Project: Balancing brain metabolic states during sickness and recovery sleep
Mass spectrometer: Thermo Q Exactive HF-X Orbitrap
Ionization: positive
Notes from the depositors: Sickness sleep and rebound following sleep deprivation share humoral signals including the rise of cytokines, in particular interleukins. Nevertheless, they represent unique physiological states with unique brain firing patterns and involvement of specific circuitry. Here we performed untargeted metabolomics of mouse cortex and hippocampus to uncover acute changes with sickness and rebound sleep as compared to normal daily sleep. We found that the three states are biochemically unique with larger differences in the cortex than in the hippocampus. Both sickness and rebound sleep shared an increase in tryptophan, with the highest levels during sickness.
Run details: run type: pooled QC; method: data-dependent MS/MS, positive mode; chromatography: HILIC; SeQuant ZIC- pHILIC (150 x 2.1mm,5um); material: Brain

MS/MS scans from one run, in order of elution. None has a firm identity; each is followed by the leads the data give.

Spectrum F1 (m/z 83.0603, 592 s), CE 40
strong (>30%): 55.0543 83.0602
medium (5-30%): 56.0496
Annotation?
Likely formula C4H6N2 ([M+H]+, ion C4H7N2+).

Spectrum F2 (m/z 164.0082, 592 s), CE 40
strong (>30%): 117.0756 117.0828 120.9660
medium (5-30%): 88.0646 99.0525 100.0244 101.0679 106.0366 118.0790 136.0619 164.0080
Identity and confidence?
The ion is C2H8NNaO4P+. Much of the strong signal is not assigned to this ion. The spectrum may be mixed.

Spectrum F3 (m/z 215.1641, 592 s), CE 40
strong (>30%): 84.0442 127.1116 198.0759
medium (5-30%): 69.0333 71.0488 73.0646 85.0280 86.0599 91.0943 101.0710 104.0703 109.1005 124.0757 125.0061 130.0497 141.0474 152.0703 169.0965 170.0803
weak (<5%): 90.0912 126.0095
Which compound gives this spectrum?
The ion is C12H23O3+. This scan alone may not settle the call. Much of the strong signal is not assigned to this ion. The spectrum may be mixed.

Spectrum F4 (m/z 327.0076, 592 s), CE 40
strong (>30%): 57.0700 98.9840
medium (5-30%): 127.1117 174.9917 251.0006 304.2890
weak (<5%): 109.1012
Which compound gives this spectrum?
Best ion formula, uncertain: C9H19Cl3O4P+. Estimated probability 0.62.
Annotated peaks: 57.0700 = C4H9+; 109.1012 = C8H13+; 127.1117 = C8H15O+

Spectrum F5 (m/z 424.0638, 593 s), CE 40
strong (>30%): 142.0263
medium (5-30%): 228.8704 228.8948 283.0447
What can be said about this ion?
Losses from the precursor: C2H8NO4P to 283.0447. Candidate ion formulas, none certain: C14H19NO12P+ (score 0.65, explains 63%); C19H15NNaO9+ (score 0.18, explains 63%); C25H14NO4S+ (score 0.09, explains 63%). The first would be C14H18NO12P as [M+H]+. If C14H19NO12P+: fragment formulas: 283.0447 C12H11O8+, 142.0263 C2H9NO4P+. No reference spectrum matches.

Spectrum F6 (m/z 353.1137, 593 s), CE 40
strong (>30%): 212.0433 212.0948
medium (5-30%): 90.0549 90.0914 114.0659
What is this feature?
Losses from the precursor: C2H8NO4P to 212.0948. Small ions: 114.0659 C4H8N3O+, 90.0914 C4H12NO+, 90.0549 C3H8NO2+. No confident formula. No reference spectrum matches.

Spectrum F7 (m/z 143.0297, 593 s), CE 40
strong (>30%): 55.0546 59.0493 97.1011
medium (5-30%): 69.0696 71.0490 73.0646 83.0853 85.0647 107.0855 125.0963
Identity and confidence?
Small ions: 71.0490 C4H7O+, 59.0493 C3H7O+, 55.0546 C4H7+. No confident formula. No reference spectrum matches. The spectrum may be mixed.

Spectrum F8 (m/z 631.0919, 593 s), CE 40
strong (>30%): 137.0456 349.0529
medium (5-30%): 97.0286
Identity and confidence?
Small ions: 137.0456 C5H5N4O+, 97.0286 C5H5O2+. No confident formula. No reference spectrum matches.

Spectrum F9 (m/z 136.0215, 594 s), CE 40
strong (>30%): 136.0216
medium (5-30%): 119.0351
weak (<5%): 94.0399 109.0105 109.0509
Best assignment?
Best ion formula, uncertain: C7H6NS+. The spectrum may be mixed.

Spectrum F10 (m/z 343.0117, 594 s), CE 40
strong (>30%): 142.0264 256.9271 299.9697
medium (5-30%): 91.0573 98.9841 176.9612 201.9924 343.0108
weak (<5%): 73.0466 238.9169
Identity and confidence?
Reads as inorganic or metal-containing ion. Estimated probability 0.80.

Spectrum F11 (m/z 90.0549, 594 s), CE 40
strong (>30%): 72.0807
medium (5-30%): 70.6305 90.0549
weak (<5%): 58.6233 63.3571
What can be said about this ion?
The ion is C3H8NO2+. This scan alone may not settle the call. Much of the strong signal is not assigned to this ion.

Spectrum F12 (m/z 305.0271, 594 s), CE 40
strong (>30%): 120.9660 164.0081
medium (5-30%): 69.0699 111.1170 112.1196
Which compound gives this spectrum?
Likely Ethanolamine phosphate, NCCOP(=O)(O)O (C2H8NO4P, [2M+Na]+). Another ion of the same compound would help confirm this. Estimated probability 0.84.
Annotated peaks: 164.0081 = C2H8NNaO4P+

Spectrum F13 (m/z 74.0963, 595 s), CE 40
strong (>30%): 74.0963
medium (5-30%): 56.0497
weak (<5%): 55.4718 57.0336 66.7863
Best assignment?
The ion is C4H12N+.

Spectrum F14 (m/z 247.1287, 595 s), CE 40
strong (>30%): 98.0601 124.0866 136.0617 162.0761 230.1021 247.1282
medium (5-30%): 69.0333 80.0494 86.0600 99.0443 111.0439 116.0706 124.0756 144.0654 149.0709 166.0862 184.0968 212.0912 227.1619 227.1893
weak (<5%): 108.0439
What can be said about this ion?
Best ion formula, uncertain: C10H19N2O5+. Estimated probability 0.51. The spectrum may be mixed.
Annotated peaks: 69.0333 = C4H5O+; 80.0494 = C5H6N+; 86.0600 = C4H8NO+; 98.0601 = C5H8NO+; 99.0443 = C5H7O2+; 108.0439 = C6H6NO+; 111.0439 = C6H7O2+; 116.0706 = C5H10NO2+; 124.0756 = C7H10NO+; 144.0654 = C6H10NO3+; 149.0709 = C8H9N2O+ (loss of C2H10O4); 162.0761 = C6H12NO4+ (loss of C4H7NO); 166.0862 = C9H12NO2+ (loss of CH7NO3); 184.0968 = C9H14NO3+ (loss of CH5NO2); 212.0912 = C10H14NO4+ (loss of H2O + NH3); 230.1021 = C10H16NO5+ (loss of NH3); 247.1282 = precursor

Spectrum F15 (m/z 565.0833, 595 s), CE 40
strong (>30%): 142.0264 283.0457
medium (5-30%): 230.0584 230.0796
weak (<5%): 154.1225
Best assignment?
[M+H]+ of C16H26N2O16P2; probably dTDP-D-glucose, Cc1cn(C2CC(O)C(COP(=O)(O)OP(=O)(O)OC3OC(CO)C(O)C(O)C3O)O2)c(=O)[nH]c1=O or a near isomer. Estimated probability 0.72.
Structure candidates for C16H26N2O16P2 [M+H]+, most likely first: 72% dTDP-D-glucose, Cc1cn(C2CC(O)C(COP(=O)(O)OP(=O)(O)OC3OC(CO)C(O)C(O)C3O)O2)c(=O)[nH]c1=O; 28% not listed
Annotated peaks: 142.0264 = C2H9NO4P+; 154.1225 = C9H16NO+; 283.0457 = C4H17N2O8P2+

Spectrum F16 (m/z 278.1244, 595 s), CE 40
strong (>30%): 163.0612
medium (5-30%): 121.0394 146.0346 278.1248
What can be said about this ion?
Likely Queuine, Nc1nc2[nH]cc(CNC3C=CC(O)C3O)c2c(=O)[nH]1 (C12H15N5O3, [M+H]+). Class: Pyrrolopyrimidines. Estimated probability 0.83.
Structure candidates for C12H15N5O3 [M+H]+, most likely first: 83% Queuine, Nc1nc2[nH]cc(CNC3C=CC(O)C3O)c2c(=O)[nH]1; 17% not listed
Annotated peaks: 121.0394 = C6H5N2O+; 146.0346 = C7H4N3O+; 163.0612 = C7H7N4O+ from *Cc1c[nH]c2nc(N)[nH]c(=O)c12; 278.1248 = precursor

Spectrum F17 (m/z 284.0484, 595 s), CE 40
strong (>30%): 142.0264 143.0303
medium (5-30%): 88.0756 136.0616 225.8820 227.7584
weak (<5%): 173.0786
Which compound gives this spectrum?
Losses from the precursor: C2H8NO4P to 143.0303. Small ions: 136.0616 C5H6N5+. No confident formula. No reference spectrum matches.

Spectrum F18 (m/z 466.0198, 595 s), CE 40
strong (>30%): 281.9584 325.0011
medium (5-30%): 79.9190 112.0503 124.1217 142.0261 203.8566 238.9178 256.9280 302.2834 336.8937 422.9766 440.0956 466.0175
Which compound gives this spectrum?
Reads as inorganic or metal-containing ion. Estimated probability 0.80.

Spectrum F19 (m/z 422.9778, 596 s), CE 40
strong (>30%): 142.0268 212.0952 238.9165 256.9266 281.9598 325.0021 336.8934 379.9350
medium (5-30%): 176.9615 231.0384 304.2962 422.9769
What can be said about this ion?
Reads as inorganic or metal-containing ion. Estimated probability 0.80.

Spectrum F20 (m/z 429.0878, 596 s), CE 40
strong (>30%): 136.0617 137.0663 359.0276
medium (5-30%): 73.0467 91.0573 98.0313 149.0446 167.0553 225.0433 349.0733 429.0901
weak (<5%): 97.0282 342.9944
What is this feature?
Small ions: 149.0446 C5H9O5+, 136.0617 C5H6N5+. Commonly read as 136.0617 (protonated adenine), though other structures fit. No confident formula. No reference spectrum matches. The spectrum may be mixed.

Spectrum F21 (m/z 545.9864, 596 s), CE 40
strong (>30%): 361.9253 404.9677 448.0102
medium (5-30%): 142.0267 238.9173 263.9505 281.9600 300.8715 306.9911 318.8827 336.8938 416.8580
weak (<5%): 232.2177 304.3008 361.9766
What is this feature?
Reads as inorganic or metal-containing ion. Estimated probability 0.80.

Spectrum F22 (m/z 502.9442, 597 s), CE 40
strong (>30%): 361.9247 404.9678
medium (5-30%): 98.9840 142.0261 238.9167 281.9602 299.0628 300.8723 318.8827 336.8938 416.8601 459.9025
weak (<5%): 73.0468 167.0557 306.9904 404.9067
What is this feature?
Reads as inorganic or metal-containing ion. Estimated probability 0.80.
